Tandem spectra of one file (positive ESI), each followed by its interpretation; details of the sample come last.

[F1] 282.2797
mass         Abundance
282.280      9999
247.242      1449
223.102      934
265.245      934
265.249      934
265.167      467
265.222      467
Best ion formula, uncertain: C18H36NO+. RT = 186 s

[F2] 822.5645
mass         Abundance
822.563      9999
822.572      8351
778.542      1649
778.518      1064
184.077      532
Assigned ions: 778.542 C44H77NO8P+, 184.077 C12H10NO+. Tentatively the lipid PC 38:6;O (C46H80NO9P, [M+H]+). Estimated probability 0.63. RT = 438 s

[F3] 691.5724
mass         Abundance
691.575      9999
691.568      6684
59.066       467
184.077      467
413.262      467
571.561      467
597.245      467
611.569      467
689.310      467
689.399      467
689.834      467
Best ion formula, uncertain: C38H80N2O6P+. RT = 530 s

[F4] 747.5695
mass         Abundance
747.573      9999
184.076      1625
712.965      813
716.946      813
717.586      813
Tentatively the lipid PC 32:2 (C40H76NO8P, [M+NH4]+). RT = 573 s

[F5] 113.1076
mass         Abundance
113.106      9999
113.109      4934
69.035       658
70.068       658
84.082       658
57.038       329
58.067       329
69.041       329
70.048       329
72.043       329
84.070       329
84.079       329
Likely formula C6H12N2 ([M+H]+, ion C6H13N2+). RT = 694 s

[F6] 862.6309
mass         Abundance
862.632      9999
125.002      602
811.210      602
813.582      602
Likely formula C50H88NO8P ([M+H]+, ion C50H89NO8P+). This scan alone may not settle the call. Estimated probability 0.76. RT = 751 s

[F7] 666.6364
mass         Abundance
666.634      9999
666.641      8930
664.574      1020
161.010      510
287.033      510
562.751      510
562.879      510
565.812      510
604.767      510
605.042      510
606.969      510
Reads as inorganic or metal-containing ion. Estimated probability 0.65. RT = 805 s

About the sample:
Source: Homo sapiens
Preparation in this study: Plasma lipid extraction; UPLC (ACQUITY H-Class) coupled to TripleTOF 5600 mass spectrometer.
Material: plasma
Dataset: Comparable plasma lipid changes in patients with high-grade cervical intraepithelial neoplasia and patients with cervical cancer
Keywords: Cervical cancer, Lipid metabolism
